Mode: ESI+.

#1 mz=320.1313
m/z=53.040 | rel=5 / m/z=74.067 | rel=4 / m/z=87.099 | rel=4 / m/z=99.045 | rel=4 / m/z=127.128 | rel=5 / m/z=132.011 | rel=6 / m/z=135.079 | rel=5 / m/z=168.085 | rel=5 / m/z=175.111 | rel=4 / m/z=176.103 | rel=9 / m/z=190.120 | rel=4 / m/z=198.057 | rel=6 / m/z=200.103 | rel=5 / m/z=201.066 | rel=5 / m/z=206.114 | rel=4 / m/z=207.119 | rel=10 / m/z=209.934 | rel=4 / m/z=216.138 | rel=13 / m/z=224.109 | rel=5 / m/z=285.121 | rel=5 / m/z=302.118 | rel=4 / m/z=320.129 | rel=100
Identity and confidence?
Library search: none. No confident formula. Fragments with one fitting formula: 99.045 C5H7O2+.

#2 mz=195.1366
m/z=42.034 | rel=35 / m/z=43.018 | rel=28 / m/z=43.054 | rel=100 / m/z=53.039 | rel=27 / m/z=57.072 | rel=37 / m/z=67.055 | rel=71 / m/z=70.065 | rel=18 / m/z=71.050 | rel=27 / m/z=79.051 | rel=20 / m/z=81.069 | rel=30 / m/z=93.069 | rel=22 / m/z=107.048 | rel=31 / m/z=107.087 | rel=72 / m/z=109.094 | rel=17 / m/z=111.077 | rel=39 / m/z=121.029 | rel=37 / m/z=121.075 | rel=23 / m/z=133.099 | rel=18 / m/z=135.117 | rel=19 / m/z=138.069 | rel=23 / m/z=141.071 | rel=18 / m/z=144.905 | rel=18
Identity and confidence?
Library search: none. No confident formula. Losses from the precursor: C2H4O2 to 135.117. Fragments with one fitting formula: 135.117 C10H15+, 93.069 C7H9+, 71.050 C4H7O+, 67.055 C5H7+, 53.039 C4H5+, 43.054 C3H7+, 43.018 C2H3O+.

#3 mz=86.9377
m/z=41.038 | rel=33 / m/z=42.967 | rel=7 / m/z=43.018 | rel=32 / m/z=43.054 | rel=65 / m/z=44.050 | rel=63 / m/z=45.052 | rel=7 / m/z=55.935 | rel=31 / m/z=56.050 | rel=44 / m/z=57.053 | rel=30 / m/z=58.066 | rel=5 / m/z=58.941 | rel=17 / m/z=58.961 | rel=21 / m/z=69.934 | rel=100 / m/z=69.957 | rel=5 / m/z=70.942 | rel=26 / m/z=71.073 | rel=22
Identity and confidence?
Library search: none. No confident formula.

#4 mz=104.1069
m/z=42.011 | rel=13 / m/z=43.985 | rel=22 / m/z=44.050 | rel=19 | id=C2H6N+ (C3H8O lost) / m/z=45.033 | rel=26 | id=C2H5O+ (C3H9N lost) / m/z=45.058 | rel=25 / m/z=53.939 | rel=15 / m/z=55.934 | rel=12 / m/z=58.065 | rel=32 | id=C3H8N+ dimethyliminium / m/z=59.072 | rel=19 / m/z=60.082 | rel=100 | id=C3H10N+ protonated trimethylamine / m/z=62.982 | rel=80 / m/z=71.953 | rel=36 / m/z=75.933 | rel=6 / m/z=75.943 | rel=9 / m/z=104.108 | rel=24 | id=C5H14NO+ precursor
What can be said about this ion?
[M]+ of C5H14NO, probably Choline, C[N+](C)(C)CCO. Class: Organonitrogen compounds. Confidence 0.84.
Chance of each structure for C5H14NO [M]+: Choline, C[N+](C)(C)CCO (84%); something else (16%)

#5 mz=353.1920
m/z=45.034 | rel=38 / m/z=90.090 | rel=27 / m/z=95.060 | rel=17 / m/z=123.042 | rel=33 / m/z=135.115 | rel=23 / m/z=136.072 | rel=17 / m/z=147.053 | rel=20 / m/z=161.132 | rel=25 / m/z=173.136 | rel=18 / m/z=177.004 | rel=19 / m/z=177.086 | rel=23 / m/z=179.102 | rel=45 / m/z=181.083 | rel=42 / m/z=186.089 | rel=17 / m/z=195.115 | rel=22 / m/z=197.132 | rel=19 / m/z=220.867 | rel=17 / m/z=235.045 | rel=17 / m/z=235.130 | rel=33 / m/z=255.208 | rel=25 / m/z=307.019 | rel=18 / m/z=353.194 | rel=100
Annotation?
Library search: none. No confident formula. Fragments with one fitting formula: 161.132 C12H17+, 90.090 C4H12NO+, 45.034 C2H5O+.

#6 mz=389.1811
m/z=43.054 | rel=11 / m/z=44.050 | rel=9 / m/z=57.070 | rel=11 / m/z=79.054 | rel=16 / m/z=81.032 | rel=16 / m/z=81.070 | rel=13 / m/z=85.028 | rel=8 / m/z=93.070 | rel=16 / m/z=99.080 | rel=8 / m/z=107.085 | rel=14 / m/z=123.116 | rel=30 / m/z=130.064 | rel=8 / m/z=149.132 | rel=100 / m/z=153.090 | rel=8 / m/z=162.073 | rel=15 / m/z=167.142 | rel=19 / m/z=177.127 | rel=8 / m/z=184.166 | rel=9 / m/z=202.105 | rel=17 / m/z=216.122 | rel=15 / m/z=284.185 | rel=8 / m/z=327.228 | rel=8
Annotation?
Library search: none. Candidate ion formulas, none certain: C19H25N4O5+ 0.20. Fragments with one fitting formula: 123.116 C9H15+, 93.070 C7H9+, 85.028 C4H5O2+, 81.070 C6H9+, 79.054 C6H7+, 57.070 C4H9+, 44.050 C2H6N+, 43.054 C3H7+.

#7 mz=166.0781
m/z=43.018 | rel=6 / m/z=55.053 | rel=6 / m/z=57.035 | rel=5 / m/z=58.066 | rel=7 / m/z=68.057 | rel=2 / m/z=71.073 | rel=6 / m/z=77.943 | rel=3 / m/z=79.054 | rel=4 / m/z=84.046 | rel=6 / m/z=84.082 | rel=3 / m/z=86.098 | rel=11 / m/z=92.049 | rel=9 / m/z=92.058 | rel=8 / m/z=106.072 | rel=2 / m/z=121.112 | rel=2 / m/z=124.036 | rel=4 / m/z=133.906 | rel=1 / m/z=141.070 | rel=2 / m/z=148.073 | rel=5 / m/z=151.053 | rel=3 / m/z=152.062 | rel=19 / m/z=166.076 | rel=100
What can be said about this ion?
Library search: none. No confident formula.

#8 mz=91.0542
m/z=41.039 | rel=22 | id=C3H5+ (C4H2 lost) / m/z=44.049 | rel=11 / m/z=46.967 | rel=4 / m/z=62.983 | rel=19 / m/z=63.023 | rel=5 | id=C5H3+ (C2H4 lost) / m/z=65.039 | rel=100 | id=C5H5+ (C2H2 lost) / m/z=72.940 | rel=6 / m/z=73.932 | rel=7 / m/z=74.938 | rel=7 / m/z=91.054 | rel=47 | id=C7H7+ precursor
Best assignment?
Ion formula probably C7H7+. The call may need more than this one scan. Confidence 0.79.

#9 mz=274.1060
m/z=41.038 | rel=16 | id=C3H5+ / m/z=72.080 | rel=13 | id=C4H10N+ / m/z=91.053 | rel=19 | id=C7H7+ / m/z=95.050 | rel=13 | id=C6H7O+ / m/z=107.047 | rel=18 / m/z=113.059 | rel=12 | id=C6H9O2+ / m/z=120.045 | rel=12 | id=C7H6NO+ / m/z=130.050 | rel=17 | id=C5H8NO3+ / m/z=131.049 | rel=19 | id=C9H7O+ / m/z=134.057 | rel=18 / m/z=139.037 | rel=18 | id=C7H7O3+ / m/z=153.054 | rel=15 | id=C8H9O3+ / m/z=162.054 | rel=69 | id=C9H8NO2+ / m/z=163.984 | rel=14 / m/z=164.869 | rel=18 / m/z=165.871 | rel=21 / m/z=169.092 | rel=19 / m/z=188.997 | rel=18 / m/z=200.103 | rel=21 / m/z=202.894 | rel=13 / m/z=228.099 | rel=43 / m/z=274.108 | rel=100 | id=C15H16NO4+ precursor
Best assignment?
Ion formula probably C15H16NO4+. Confidence 0.55.

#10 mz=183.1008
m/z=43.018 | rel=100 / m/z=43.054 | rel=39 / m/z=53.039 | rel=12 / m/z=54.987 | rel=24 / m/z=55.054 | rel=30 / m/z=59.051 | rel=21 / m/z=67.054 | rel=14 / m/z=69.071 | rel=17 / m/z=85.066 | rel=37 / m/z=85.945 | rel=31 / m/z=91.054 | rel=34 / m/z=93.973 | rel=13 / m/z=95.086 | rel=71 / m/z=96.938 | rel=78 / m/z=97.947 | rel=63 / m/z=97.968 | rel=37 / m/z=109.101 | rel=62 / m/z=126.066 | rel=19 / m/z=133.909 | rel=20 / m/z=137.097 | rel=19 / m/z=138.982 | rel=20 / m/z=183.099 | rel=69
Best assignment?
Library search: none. No confident formula. Losses from the precursor: C2H2O3 to 109.101. Fragments with one fitting formula: 137.097 C9H13O+, 109.101 C8H13+, 95.086 C7H11+, 91.054 C7H7+, 69.071 C5H9+, 67.054 C5H7+, 55.054 C4H7+, 53.039 C4H5+, 43.054 C3H7+, 43.018 C2H3O+.

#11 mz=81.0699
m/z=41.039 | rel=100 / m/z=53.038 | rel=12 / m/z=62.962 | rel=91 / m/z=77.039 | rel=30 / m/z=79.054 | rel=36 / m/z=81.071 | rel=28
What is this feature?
Ion formula probably C6H9+.

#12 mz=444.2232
m/z=85.027 | rel=9 | id=C4H5O2+ / m/z=86.096 | rel=6 / m/z=100.114 | rel=7 / m/z=110.072 | rel=6 / m/z=123.084 | rel=4 / m/z=127.035 | rel=4 / m/z=145.049 | rel=4 | id=C6H9O4+ / m/z=151.075 | rel=100 | id=C9H11O2+ / m/z=152.081 | rel=10 / m/z=175.119 | rel=3 / m/z=232.002 | rel=4 / m/z=240.106 | rel=4 / m/z=247.132 | rel=46 | id=C15H19O3+ / m/z=248.136 | rel=4 / m/z=265.140 | rel=26 / m/z=269.103 | rel=4 / m/z=302.006 | rel=5 / m/z=324.228 | rel=4 / m/z=347.064 | rel=3 / m/z=408.784 | rel=3 / m/z=409.138 | rel=4 / m/z=428.183 | rel=3
What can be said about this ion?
Ion formula probably C21H34NO9+. Confidence 0.68.
Chance of each structure for C21H30O9 [M+NH4]+: gamma-CEHC Glc, Cc1c(OC2OC(CO)C(O)C(O)C2O)cc2c(c1C)OC(C)(CCC(=O)O)CC2 (13%); something else (87%)

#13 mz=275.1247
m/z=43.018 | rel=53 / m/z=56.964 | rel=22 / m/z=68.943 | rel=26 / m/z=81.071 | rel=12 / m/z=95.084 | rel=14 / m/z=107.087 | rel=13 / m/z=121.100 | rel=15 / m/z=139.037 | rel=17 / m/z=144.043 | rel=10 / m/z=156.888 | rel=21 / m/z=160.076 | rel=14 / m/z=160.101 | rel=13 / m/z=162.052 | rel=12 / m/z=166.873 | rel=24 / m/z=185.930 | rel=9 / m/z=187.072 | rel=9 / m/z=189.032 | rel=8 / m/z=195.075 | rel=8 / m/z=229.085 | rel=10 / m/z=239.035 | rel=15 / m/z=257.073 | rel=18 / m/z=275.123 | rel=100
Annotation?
Ion formula probably C14H20NaO4+.

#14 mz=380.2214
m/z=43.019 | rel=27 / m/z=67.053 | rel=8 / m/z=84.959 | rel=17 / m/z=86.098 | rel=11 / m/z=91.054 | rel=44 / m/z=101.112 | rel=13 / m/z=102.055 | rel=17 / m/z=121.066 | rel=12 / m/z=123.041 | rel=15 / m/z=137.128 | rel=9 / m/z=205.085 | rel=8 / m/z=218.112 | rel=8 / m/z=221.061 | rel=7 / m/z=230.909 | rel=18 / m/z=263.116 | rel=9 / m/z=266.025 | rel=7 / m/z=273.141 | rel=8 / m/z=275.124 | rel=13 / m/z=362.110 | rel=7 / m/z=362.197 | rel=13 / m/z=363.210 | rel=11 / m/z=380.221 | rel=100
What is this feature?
Ion formula probably C24H30NO3+.

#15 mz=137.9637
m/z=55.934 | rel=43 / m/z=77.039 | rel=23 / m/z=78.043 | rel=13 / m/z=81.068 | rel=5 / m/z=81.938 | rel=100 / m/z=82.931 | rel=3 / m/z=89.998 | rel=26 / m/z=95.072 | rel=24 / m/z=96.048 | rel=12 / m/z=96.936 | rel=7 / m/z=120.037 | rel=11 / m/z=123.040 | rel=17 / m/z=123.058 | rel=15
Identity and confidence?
Reads as inorganic or metal-containing ion. Confidence 0.80.

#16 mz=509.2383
m/z=83.085 | rel=9 | id=C6H11+ / m/z=93.068 | rel=7 / m/z=95.015 | rel=13 / m/z=141.016 | rel=24 / m/z=183.117 | rel=6 | id=C14H15+ / m/z=197.127 | rel=13 / m/z=243.134 | rel=28 / m/z=251.179 | rel=21 | id=C19H23+ / m/z=255.133 | rel=6 / m/z=257.152 | rel=22 | id=C17H21O2+ / m/z=269.188 | rel=34 | id=C19H25O+ / m/z=271.206 | rel=7 | id=C19H27O+ / m/z=280.006 | rel=6 / m/z=297.183 | rel=22 | id=C20H25O2+ / m/z=299.055 | rel=6 / m/z=299.200 | rel=18 | id=C20H27O2+ / m/z=315.193 | rel=100 | id=C20H27O3+ / m/z=316.194 | rel=19 / m/z=396.205 | rel=6 / m/z=398.209 | rel=9 / m/z=405.073 | rel=6 / m/z=500.741 | rel=9
Identity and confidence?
Ion formula probably C26H37O10+. Confidence 0.57.

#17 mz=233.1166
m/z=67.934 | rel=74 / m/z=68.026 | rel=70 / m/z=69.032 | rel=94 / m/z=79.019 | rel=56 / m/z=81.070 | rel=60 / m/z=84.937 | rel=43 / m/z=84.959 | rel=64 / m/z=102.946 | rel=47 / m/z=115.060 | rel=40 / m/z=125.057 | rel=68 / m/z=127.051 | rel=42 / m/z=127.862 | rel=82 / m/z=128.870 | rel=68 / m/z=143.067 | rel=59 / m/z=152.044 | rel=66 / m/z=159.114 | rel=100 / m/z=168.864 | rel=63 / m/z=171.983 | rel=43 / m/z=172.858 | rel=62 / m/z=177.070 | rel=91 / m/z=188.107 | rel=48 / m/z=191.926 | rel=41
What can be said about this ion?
Ion formula probably C14H17O3+. Much of the strong signal is not assigned to this ion.

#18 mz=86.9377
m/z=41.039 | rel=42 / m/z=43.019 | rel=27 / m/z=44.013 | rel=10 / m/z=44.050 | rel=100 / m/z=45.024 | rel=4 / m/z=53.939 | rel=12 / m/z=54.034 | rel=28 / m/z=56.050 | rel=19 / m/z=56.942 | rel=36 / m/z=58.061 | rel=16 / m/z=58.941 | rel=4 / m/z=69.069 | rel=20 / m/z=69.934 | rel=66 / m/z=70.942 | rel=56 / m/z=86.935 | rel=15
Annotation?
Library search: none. No confident formula.

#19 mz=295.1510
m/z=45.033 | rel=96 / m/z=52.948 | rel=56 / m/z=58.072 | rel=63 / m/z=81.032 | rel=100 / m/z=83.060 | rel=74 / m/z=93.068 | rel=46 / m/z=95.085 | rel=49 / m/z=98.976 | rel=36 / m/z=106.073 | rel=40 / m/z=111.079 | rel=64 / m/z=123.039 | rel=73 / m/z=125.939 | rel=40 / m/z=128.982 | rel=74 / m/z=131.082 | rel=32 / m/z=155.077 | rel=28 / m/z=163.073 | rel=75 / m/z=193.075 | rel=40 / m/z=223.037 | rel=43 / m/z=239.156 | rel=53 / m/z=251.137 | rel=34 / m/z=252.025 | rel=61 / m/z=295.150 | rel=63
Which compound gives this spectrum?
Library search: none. No confident formula. Fragments with one fitting formula: 83.060 C4H7N2+, 45.033 C2H5O+.

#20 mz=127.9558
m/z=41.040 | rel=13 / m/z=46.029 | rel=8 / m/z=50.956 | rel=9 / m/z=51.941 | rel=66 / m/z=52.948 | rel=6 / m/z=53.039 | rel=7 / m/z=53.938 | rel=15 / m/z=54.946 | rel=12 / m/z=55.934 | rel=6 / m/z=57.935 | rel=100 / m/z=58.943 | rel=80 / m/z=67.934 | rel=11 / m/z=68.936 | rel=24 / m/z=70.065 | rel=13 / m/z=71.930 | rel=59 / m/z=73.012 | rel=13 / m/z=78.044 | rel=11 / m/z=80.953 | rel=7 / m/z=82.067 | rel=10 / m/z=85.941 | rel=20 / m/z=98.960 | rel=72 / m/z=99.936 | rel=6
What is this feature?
Reads as inorganic or metal-containing ion. Confidence 0.80.

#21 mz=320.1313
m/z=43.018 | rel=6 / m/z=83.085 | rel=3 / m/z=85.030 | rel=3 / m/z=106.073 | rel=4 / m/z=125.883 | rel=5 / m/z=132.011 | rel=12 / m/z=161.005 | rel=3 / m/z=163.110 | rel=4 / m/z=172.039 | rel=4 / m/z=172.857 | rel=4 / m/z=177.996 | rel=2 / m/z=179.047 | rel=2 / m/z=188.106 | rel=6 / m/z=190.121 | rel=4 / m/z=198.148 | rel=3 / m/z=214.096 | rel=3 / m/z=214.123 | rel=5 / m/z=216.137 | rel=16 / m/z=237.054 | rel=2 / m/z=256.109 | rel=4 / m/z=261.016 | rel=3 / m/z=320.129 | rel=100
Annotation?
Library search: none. No confident formula. Fragments with one fitting formula: 83.085 C6H11+, 43.018 C2H3O+.

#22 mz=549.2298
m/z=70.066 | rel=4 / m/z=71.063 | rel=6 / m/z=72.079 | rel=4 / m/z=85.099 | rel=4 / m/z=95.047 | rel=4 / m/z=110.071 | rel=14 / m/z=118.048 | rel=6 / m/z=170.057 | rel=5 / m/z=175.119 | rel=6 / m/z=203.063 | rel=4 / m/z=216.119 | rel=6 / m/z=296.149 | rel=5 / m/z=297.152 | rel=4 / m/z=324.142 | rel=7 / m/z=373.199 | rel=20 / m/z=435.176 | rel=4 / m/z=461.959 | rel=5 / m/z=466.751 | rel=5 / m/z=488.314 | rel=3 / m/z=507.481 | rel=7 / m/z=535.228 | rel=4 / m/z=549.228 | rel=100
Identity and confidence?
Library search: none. No confident formula. Losses from the precursor: C6H8O6 to 373.199. Fragments with one fitting formula: 70.066 C4H8N+.

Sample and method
Organism or sample type: Homo sapiens
MS platform: 6545 Q-TOF LC/MS
Data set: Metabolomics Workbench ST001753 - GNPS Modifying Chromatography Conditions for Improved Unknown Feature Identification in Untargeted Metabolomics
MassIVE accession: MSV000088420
